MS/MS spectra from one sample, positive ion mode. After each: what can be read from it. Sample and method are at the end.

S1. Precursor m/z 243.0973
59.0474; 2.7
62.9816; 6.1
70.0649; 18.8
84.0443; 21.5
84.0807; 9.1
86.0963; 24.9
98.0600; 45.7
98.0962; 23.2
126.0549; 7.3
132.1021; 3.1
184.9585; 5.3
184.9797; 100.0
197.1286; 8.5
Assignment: Ion formula probably C10H15N2O5+. The call may need more than this one scan. The spectrum may be mixed. Elutes at 8.2 min. Energy setting: 50.
Annotated peaks: 126.0549 C6H8NO2+ (C4H7NO3 lost) | 98.0962 C6H12N+ (C4H3NO5 lost) | 98.0600 C5H8NO+ (C5H7NO4 lost) | 86.0963 C5H12N+ (C5H3NO5 lost) | 84.0807 C5H10N+ (C5H5NO5 lost) | 84.0443 C4H6NO+ (C6H9NO4 lost) | 70.0649 C4H8N+ (C6H7NO5 lost)

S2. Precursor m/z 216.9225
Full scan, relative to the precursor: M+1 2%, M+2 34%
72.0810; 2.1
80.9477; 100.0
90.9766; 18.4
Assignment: Probably not a sample metabolite as such: salt cluster ion, C2O2ClF3Na3+. A better scan would help confirm this. Elutes at 8.2 min. Energy setting: 50.

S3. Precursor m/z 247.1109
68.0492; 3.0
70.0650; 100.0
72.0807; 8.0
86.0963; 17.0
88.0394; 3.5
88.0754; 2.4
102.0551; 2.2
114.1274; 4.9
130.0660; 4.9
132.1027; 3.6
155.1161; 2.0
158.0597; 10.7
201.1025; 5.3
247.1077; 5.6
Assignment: Tentatively Methionylproline, CSCCC(N)C(=O)N1CCCC1C(=O)O or a related isomer (C10H18N2O3S, [M+H]+). Likely class: Carboxylic acids and derivatives. The spectrum may be mixed. Elutes at 8.2 min. Energy setting: 50.
Annotated peaks: 130.0660 C9H8N+ (CH11NO3S lost) | 114.1274 C7H16N+ (C3H3NO3S lost) | 86.0963 C5H12N+ (C5H7NO3S lost) | 72.0807 C4H10N+ (C6H9NO3S lost) | 70.0650 C4H8N+ (C6H11NO3S lost)
Structure candidates for C10H18N2O3S [M+H]+, most likely first: Methionylproline, CSCCC(N)C(=O)N1CCCC1C(=O)O (0.70) | Prolyl-Methionine, CSCCC(NC(=O)C1CCCN1)C(=O)O (0.04) | not listed (0.26)

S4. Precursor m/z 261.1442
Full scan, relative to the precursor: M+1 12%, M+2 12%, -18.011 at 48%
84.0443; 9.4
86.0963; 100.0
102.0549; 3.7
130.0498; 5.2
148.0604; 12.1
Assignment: [M+H]+ of C11H20N2O5; probably Leu-Glu, CC(C)CC(N)C(=O)NC(CCC(=O)O)C(=O)O or a near isomer. Likely class: Carboxylic acids and derivatives. Elutes at 8.2 min. Energy setting: 50.
Annotated peaks: 148.0604 C5H10NO4+ (C6H11NO lost) | 130.0498 C5H8NO3+ (C6H13NO2 lost) | 86.0963 C5H12N+ (C6H9NO5 lost) | 84.0443 C4H6NO+ (C7H15NO4 lost)
Structure candidates for C11H20N2O5 [M+H]+, most likely first: Leu-Glu, CC(C)CC(N)C(=O)NC(CCC(=O)O)C(=O)O (0.88) | not listed (0.12)

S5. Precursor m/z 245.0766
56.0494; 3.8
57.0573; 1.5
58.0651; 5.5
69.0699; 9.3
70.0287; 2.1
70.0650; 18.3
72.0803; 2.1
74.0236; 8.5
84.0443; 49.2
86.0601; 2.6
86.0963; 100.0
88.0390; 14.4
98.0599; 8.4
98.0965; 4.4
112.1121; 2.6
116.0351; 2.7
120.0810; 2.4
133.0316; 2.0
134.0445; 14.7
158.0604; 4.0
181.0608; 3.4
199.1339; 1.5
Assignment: Ion C9H13N2O6+, likely [M+H]+ of C9H12N2O6; structure open. The spectrum may be mixed. Elutes at 8.2 min. Energy setting: 50.

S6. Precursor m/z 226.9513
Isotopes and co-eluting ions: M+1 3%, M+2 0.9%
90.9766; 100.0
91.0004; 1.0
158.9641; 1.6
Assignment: Probably not a sample metabolite as such: salt cluster ion, C3H3O6Na4+. A better scan would help confirm this. Elutes at 8.2 min. Energy setting: 50.

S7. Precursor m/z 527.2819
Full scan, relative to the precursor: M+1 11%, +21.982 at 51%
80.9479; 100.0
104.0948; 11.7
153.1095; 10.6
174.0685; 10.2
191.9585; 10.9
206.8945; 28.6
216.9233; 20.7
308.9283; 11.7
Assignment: Ion formula probably C23H39N6O8+. A better scan would help confirm this. Some main peaks are unassigned, so the spectrum may be mixed. Elutes at 8.2 min. Energy setting: 50.

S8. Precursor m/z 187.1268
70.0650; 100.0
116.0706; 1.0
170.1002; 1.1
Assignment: Ion C8H16N3O2+, likely [M+H]+ of C8H15N3O2; structure open. The selected precursor is its M+1 isotope peak. The spectrum may be mixed. Elutes at 8.2 min. Energy setting: 50.

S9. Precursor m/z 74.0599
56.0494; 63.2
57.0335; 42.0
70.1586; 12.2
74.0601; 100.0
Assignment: Ion C3H8NO+, likely [M+H]+ of C3H7NO; structure open. Elutes at 8.2 min. Energy setting: 50.
Annotated peaks: 74.0601 C3H8NO+ (precursor) | 57.0335 C3H5O+ (NH3 lost) | 56.0494 C3H6N+ (H2O lost)
Structure candidates for C3H7NO [M+H]+, most likely first: Aminoacetone, CC(=O)CN (0.39) | Propanamide, CCC(N)=O (0.09) | 2-aminoprop-2-en-1-ol, C=C(N)CO (0.03) | not listed (0.49)

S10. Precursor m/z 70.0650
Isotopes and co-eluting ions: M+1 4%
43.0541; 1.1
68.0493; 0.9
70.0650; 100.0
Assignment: The ion is C4H8N+. Possibly formed in the source. Elutes at 8.2 min. Energy setting: 50.
Annotated peaks: 70.0650 C4H8N+ (precursor) | 43.0541 C3H7+ (HCN lost)

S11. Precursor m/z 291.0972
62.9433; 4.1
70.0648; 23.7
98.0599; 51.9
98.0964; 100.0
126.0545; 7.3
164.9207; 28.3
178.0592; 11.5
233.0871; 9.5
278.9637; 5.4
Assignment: The ion is C14H15N2O5+. A better scan would help confirm this. The spectrum may be mixed. Elutes at 8.2 min. Energy setting: 50.

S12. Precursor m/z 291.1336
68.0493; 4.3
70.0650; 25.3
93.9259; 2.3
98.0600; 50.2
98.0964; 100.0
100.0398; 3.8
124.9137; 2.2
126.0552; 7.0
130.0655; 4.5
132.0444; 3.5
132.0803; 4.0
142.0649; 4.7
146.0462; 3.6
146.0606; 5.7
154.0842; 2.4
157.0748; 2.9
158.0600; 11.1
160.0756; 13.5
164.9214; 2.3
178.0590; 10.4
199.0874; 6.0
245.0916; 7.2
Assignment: Ion C15H19N2O4+, likely [M+H]+ of C15H18N2O4; structure open. The spectrum may be mixed. Elutes at 8.2 min. Energy setting: 50.
Annotated peaks: 245.0916 C13H13N2O3+ (C2H6O lost) | 199.0874 C12H11N2O+ (C3H8O3 lost) | 160.0756 C10H10NO+ (C5H9NO3 lost) | 158.0600 C10H8NO+ (C5H11NO3 lost) | 146.0606 C9H8NO+ (C6H11NO3 lost) | 142.0649 C10H8N+ (C5H11NO4 lost) | 130.0655 C9H8N+ (C6H11NO4 lost) | 126.0552 C6H8NO2+ (C9H11NO2 lost) | 98.0964 C6H12N+ (C9H7NO4 lost) | 98.0600 C5H8NO+ (C10H11NO3 lost) | 70.0650 C4H8N+ | 68.0493 C4H6N+

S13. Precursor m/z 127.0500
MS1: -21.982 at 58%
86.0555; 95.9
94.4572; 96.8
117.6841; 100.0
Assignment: The ion is C5H7N2O2+. A better scan would help confirm this. Some main peaks are unassigned, so the spectrum may be mixed. Elutes at 8.2 min. Energy setting: 50.

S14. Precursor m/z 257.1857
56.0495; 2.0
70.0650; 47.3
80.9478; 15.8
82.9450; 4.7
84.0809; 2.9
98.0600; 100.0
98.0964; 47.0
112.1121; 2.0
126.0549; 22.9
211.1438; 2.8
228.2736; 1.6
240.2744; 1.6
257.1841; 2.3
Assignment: Ion formula probably C13H25N2O3+. The spectrum may be mixed. Elutes at 8.2 min. Energy setting: 50.
Annotated peaks: 257.1841 C13H25N2O3+ (precursor) | 126.0549 C6H8NO2+ (C7H17NO lost) | 98.0964 C6H12N+ (C7H13NO3 lost) | 98.0600 C5H8NO+ (C8H17NO2 lost) | 70.0650 C4H8N+ (C9H17NO3 lost)

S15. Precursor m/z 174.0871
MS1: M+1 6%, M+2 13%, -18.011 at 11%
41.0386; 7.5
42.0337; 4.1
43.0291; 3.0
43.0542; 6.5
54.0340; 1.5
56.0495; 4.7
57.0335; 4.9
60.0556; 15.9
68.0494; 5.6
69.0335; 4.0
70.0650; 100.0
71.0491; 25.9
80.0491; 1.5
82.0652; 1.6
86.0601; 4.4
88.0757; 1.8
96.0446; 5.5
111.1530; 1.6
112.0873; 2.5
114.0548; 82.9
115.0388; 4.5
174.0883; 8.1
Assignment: Ion C6H12N3O3+, likely [M+H]+ of C6H11N3O3; structure open. Likely class: Carboxylic acids and derivatives. Elutes at 8.2 min. Energy setting: 50.
Annotated peaks: 174.0883 C6H12N3O3+ (precursor) | 115.0388 C5H7O3+ (CH5N3 lost) | 114.0548 C5H8NO2+ (CH4N2O lost) | 96.0446 C5H6NO+ (CH6N2O2 lost) | 86.0601 C4H8NO+ (C2H4N2O2 lost) | 71.0491 C4H7O+ (C2H5N3O2 lost) | 70.0650 C4H8N+ (C2H4N2O3 lost) | 69.0335 C4H5O+ (C2H7N3O2 lost) | 68.0494 C4H6N+ (C2H6N2O3 lost) | 57.0335 C3H5O+ (C3H7N3O2 lost) | 56.0495 C3H6N+ (C3H6N2O3 lost) | 43.0542 C3H7+ (C3H5N3O3 lost) | 42.0337 C2H4N+ (C4H8N2O3 lost) | 41.0386 C3H5+ (C3H7N3O3 lost)
Structure candidates for C6H11N3O3 [M+H]+, most likely first: 2-oxoarginine, N=C(N)NCCCC(=O)C(=O)O (0.48) | 5-(hydrazinylmethylideneamino)-2-oxopentanoic acid, NN=CNCCCC(=O)C(=O)O (0.04) | not listed (0.48)

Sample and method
Instrument: Thermo Orbitrap Exploris 240
Run type: pooled QC
Run details: material: Bacterial cells
Data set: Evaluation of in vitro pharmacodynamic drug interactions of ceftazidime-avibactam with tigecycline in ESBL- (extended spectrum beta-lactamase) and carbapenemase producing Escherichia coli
